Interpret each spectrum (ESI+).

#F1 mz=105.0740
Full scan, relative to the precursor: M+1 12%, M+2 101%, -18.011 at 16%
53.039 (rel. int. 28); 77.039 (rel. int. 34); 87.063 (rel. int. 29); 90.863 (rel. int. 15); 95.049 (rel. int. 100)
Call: Tentative composition C4H10NO2+. The selected precursor is its M+1 isotope peak. Observed at 347 s. Collision energy 40.

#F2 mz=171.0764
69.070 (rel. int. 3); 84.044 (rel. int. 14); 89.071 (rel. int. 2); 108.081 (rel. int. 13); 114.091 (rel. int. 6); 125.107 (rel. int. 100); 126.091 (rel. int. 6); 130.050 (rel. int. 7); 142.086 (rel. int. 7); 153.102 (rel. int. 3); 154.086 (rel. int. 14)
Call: Tentative composition C7H11N2O3+. The spectrum may be mixed. Observed at 347 s. Collision energy 40.

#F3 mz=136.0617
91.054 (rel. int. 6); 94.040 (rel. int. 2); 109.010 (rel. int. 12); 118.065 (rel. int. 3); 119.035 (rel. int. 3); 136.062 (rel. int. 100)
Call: Composition C5H6N5+; not identified further. The spectrum may be mixed. Observed at 349 s. Collision energy 40.

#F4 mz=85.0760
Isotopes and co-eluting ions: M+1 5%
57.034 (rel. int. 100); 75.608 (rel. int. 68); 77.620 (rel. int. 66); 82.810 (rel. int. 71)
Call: Composition C4H9N2+; not identified further. This ion alone may not settle the call. Observed at 351 s. Collision energy 40.

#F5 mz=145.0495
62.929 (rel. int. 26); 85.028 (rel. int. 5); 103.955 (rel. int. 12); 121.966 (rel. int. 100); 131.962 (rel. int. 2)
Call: Tentative composition C6H9O4+. Some main peaks are unassigned, so the spectrum may be mixed. The spectrum may be mixed. Observed at 352 s. Collision energy 40.

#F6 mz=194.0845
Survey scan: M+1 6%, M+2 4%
59.049 (rel. int. 8) C3H7O+; 71.073 (rel. int. 10); 72.076 (rel. int. 15); 72.081 (rel. int. 92) C4H10N+; 73.084 (rel. int. 100); 89.060 (rel. int. 94) C4H9O2+; 95.097 (rel. int. 8); 98.946 (rel. int. 8); 107.070 (rel. int. 12) C4H11O3+; 107.085 (rel. int. 7); 117.959 (rel. int. 9); 123.011 (rel. int. 56) C3H7O3S+; 124.014 (rel. int. 28); 133.086 (rel. int. 30) C6H13O3+; 136.047 (rel. int. 18); 148.084 (rel. int. 26); 149.023 (rel. int. 14); 159.116 (rel. int. 7); 163.076 (rel. int. 15); 169.079 (rel. int. 8)
Call: Tentative composition C7H16NO3S+. Observed at 354 s. Collision energy 40.

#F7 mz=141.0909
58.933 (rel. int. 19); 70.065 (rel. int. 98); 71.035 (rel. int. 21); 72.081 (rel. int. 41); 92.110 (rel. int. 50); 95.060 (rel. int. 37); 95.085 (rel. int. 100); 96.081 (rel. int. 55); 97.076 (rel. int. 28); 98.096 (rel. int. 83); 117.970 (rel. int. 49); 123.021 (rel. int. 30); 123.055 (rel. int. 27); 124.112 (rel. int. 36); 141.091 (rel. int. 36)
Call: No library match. No confident formula. Precursor loses CH2O2 to 95.085. Fragments with one fitting formula: 97.076 C5H9N2+, 96.081 C6H10N+, 95.085 C7H11+, 95.060 C5H7N2+, 72.081 C4H10N+, 70.065 C4H8N+. Possible markers: 70.065 (proline immonium). The spectrum may be mixed. Observed at 354 s. Collision energy 40.

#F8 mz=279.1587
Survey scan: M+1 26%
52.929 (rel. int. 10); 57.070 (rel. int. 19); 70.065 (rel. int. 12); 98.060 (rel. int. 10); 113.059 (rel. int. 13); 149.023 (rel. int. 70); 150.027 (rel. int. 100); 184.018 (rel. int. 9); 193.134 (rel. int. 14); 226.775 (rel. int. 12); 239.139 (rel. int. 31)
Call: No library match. No confident formula. Fragments with one fitting formula: 113.059 C6H9O2+, 98.060 C5H8NO+, 70.065 C4H8N+, 57.070 C4H9+. Observed at 356 s. Collision energy 40.

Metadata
MS platform: Thermo Q Exactive HF-X Orbitrap
Method: data-dependent MS/MS, positive mode
Run type: pooled QC
This injection: chromatography: HILIC; SeQuant ZIC- pHILIC (150 x 2.1mm,5um); material: Brain
Study: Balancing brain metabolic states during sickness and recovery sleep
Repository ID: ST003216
